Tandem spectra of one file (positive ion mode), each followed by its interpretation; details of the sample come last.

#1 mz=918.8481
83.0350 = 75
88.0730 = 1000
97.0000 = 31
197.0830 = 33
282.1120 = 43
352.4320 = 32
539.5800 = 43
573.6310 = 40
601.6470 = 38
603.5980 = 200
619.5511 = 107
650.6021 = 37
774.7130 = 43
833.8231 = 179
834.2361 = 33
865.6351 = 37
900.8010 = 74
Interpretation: Ion formula probably C58H112NO6+. Elutes at 2512 s.

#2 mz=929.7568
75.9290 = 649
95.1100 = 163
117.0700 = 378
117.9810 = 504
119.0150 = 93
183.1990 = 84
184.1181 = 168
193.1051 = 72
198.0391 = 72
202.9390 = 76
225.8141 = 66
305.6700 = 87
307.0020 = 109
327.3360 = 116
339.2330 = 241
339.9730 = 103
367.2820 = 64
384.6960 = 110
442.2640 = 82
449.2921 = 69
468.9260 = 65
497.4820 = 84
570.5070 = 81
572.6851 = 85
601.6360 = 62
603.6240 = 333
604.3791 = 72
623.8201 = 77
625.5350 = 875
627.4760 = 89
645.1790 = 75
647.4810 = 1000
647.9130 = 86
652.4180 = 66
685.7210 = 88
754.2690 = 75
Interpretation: Ion formula probably C59H102NaO6+. A better scan would help confirm this. Elutes at 2513 s.

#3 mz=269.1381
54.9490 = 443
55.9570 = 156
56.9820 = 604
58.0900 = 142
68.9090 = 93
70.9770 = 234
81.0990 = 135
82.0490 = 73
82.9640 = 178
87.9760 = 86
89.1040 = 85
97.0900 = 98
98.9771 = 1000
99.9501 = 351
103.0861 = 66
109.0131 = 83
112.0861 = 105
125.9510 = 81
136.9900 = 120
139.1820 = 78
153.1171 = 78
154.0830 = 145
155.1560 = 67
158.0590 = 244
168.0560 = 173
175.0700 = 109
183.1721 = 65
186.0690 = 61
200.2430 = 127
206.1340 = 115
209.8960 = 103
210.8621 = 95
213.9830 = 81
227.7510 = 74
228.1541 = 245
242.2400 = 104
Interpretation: No confident formula. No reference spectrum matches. Elutes at 2514 s.

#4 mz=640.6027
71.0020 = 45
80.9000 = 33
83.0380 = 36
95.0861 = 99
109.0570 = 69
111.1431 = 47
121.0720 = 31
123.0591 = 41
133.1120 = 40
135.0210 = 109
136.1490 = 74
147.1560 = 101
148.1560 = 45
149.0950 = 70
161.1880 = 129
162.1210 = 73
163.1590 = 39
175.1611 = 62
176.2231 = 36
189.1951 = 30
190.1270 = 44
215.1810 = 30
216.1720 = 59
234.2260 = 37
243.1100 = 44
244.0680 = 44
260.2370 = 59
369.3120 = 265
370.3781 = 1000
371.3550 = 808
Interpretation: Ion formula probably C43H78NO2+. Elutes at 2514 s.

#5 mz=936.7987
81.0280 = 218
83.0100 = 93
95.1270 = 122
106.9950 = 51
109.0280 = 54 "C6H5O2+"
123.1090 = 79
125.0911 = 55
130.9950 = 63
135.1270 = 57
172.8801 = 69
184.0801 = 53 "C5H14NO6+"
201.0490 = 63
207.0480 = 65
214.9900 = 53
253.3020 = 53
259.2550 = 65
298.9580 = 95
306.0460 = 92
311.2841 = 65
324.2031 = 51
549.3970 = 81
570.4730 = 71 "C33H64NO6+"
591.5710 = 1000 "C39H75O3+"
592.3361 = 129
598.3370 = 52
632.6510 = 84
637.4830 = 71 "C41H65O5+"
649.4450 = 125
651.6580 = 83
664.6620 = 66
768.7061 = 68 "C47H94NO6+"
827.6550 = 53
834.8120 = 389
851.7450 = 74 "C56H99O5+"
855.4330 = 49
873.1890 = 49
Interpretation: Ion formula probably C60H106NO6+. Elutes at 2514 s.

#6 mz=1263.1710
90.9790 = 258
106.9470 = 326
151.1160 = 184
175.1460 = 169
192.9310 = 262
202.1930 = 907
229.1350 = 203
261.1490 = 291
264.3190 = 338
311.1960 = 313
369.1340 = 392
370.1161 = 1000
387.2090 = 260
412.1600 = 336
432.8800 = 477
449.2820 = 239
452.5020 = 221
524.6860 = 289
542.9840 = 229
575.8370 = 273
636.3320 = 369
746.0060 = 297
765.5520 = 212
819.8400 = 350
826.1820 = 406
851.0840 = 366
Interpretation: Ion formula probably C86H152NO4+. This ion alone may not settle the call. Some main peaks are unassigned, so the spectrum may be mixed. Elutes at 2515 s.

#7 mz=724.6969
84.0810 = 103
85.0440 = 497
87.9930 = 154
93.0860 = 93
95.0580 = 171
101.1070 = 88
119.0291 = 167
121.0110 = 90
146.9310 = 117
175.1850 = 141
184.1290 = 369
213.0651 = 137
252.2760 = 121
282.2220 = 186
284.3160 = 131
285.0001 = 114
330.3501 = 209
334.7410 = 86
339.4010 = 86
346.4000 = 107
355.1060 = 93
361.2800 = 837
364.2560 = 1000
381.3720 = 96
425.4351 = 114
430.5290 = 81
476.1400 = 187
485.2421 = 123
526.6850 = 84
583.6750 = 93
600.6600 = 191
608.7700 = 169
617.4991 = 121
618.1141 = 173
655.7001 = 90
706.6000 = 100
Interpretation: No confident formula. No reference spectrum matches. Elutes at 2517 s.

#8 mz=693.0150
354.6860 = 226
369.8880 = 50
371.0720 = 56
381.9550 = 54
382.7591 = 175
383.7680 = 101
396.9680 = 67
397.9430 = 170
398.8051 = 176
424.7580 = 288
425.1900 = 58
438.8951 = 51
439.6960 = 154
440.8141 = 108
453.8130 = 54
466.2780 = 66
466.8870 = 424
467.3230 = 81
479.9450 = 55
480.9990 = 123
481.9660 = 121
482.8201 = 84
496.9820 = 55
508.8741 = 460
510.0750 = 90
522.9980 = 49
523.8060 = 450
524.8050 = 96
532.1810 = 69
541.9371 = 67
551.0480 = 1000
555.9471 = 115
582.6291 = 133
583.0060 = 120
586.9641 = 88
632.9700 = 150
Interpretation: Reads as inorganic or metal-containing ion. Elutes at 2517 s.

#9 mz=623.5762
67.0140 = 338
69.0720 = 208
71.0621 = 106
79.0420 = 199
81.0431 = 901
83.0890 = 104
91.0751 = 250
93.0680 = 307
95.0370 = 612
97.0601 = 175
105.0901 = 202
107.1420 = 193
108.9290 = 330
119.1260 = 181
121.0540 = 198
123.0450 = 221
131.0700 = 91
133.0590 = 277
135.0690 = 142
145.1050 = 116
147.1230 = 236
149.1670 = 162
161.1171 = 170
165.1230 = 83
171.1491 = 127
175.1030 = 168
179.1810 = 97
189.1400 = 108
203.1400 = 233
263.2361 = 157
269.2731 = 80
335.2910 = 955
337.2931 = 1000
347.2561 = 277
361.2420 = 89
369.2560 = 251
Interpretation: No confident formula. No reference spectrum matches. Elutes at 2517 s.

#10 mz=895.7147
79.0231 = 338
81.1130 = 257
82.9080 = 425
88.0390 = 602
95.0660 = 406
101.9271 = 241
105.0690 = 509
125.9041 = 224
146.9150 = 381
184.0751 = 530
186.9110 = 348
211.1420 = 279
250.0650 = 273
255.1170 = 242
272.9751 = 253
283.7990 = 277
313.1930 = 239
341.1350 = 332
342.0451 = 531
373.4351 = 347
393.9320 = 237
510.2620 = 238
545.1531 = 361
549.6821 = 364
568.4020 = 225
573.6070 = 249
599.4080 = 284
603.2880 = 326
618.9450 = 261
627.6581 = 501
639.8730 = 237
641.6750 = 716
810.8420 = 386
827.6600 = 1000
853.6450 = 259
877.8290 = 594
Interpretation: No confident formula. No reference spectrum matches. Elutes at 2518 s.

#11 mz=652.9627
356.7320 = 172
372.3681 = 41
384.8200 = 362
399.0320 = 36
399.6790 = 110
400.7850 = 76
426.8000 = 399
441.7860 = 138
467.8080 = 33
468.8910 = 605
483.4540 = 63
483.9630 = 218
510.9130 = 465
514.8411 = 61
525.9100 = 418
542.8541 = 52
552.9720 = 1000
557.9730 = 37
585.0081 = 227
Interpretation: Reads as inorganic or metal-containing ion. Elutes at 2518 s.

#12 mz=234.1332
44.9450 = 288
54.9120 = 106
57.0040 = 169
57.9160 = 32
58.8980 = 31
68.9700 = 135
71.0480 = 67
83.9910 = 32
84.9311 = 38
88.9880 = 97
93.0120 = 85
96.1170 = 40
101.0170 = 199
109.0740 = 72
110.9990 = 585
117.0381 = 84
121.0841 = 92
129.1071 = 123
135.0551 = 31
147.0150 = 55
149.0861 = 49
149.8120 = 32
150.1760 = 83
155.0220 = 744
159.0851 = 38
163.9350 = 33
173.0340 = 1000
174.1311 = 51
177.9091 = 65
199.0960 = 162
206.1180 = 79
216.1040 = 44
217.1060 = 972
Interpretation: Losses from the precursor: NH3 to 217.1060, H2O + NH3 to 199.0960. No confident formula. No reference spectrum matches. Elutes at 2519 s.

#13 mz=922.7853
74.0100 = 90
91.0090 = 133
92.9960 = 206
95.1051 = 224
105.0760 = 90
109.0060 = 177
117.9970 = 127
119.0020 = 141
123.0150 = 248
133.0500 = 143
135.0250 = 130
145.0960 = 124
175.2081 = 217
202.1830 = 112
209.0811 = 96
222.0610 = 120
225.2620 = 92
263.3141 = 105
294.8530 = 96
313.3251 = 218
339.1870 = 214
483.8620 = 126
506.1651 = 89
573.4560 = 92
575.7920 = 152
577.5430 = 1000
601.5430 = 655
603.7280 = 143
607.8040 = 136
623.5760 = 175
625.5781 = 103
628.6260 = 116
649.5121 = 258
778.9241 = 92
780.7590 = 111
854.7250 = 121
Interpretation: Ion formula C59H104NO6+; adduct and structure open. Elutes at 2519 s.

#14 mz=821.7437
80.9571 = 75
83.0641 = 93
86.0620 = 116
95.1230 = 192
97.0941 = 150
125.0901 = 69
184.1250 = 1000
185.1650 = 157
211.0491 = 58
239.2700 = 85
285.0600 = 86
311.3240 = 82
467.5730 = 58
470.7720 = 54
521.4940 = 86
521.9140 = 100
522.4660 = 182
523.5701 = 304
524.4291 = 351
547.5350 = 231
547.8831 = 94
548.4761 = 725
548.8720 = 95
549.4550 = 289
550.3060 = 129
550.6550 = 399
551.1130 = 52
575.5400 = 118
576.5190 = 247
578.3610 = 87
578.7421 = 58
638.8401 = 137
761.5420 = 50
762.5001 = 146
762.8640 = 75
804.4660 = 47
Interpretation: Ion formula probably C51H98NO6+. What was isolated is the M+1 isotope of that ion. Elutes at 2519 s.

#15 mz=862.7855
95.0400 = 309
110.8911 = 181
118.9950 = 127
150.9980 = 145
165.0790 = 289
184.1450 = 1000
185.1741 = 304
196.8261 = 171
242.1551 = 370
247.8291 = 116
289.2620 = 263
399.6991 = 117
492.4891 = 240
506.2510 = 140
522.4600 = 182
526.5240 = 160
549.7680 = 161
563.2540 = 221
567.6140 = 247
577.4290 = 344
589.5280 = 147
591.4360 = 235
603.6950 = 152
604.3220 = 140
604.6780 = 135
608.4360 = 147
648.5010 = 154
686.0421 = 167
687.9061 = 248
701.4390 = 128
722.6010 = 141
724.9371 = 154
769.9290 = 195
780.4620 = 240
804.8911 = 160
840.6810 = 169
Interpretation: Ion formula probably C54H104NO6+. Some main peaks are unassigned, so the spectrum may be mixed. Elutes at 2519 s.

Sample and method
Organism: Homo sapiens
MS platform: Orbitrap Eclipse
Run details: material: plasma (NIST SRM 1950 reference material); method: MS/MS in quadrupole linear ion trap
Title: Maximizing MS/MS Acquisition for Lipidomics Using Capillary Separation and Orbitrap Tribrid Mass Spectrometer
